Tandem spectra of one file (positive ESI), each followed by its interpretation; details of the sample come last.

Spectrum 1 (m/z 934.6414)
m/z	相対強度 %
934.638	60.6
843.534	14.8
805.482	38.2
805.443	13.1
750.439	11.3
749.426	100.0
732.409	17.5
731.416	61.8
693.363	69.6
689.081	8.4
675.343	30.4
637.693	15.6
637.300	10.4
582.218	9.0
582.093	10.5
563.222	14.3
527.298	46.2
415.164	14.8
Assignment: Tentatively CC(C)(C)c1cc(CCC(=O)OCC(CO)(COC(=O)CCc2cc(C(C)(C)C)c(O)c(C(C)(C)C)c2)COC(=O)CCc2cc(C(C)(C)C)c(O)c(C(C)(C)C)c2)cc(C(C)(C)C)c1O (C56H84O10, [M+NH4]+). A better scan would help confirm this. Confidence 0.64. Eluted at 630 s.
Ranked candidates for C56H84O10 [M+NH4]+: CC(C)(C)c1cc(CCC(=O)OCC(CO)(COC(=O)CCc2cc(C(C)(C)C)c(O)c(C(C)(C)C)c2)COC(=O)CCc2cc(C(C)(C)C)c(O)c(C(C)(C)C)c2)cc(C(C)(C)C)c1O, p=0.64; not listed, p=0.36
Assigned peaks: 527.298: C31H43O7+; 637.300: C36H45O10+; 693.363: C40H53O10+; 749.426: C44H61O10+; 805.482: C48H69O10+; 934.638: C56H88NO10+ (precursor)

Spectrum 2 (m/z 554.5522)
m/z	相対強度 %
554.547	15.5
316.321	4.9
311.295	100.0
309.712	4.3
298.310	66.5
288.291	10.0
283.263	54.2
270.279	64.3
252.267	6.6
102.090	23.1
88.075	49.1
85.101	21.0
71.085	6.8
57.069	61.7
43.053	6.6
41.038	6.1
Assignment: The ion is C35H72NO3+. A better scan would help confirm this. Confidence 0.97. Eluted at 634 s.
Assigned peaks: 41.038: C3H5+; 43.053: C3H7+; 57.069: C4H9+; 71.085: C5H11+; 85.101: C6H13+; 252.267: C17H34N+; 270.279: C17H36NO+; 283.263: C18H35O2+; 298.310: C19H40NO+; 311.295: C20H39O2+; 316.321: C19H42NO2+; 554.547: C35H72NO3+ (precursor)

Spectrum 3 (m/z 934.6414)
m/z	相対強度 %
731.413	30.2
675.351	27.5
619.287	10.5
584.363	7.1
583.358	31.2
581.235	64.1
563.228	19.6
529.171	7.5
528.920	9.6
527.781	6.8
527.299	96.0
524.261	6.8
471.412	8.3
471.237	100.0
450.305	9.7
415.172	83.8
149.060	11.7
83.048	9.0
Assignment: Tentatively CC(C)(C)c1cc(CCC(=O)OCC(CO)(COC(=O)CCc2cc(C(C)(C)C)c(O)c(C(C)(C)C)c2)COC(=O)CCc2cc(C(C)(C)C)c(O)c(C(C)(C)C)c2)cc(C(C)(C)C)c1O (C56H84O10, [M+NH4]+). Confidence 0.67. Eluted at 630 s.
Ranked candidates for C56H84O10 [M+NH4]+: CC(C)(C)c1cc(CCC(=O)OCC(CO)(COC(=O)CCc2cc(C(C)(C)C)c(O)c(C(C)(C)C)c2)COC(=O)CCc2cc(C(C)(C)C)c(O)c(C(C)(C)C)c2)cc(C(C)(C)C)c1O, p=0.67; not listed, p=0.33
Assigned peaks: 415.172: C23H27O7+; 450.305: C22H44NO8+; 471.237: C27H35O7+; 524.261: C30H38NO7+; 527.299: C31H43O7+; 581.235: C32H37O10+; 583.358: C35H51O7+

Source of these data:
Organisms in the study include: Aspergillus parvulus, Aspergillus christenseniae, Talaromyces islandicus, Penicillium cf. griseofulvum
Acquired on: 6545 Q-TOF LC/MS
Title: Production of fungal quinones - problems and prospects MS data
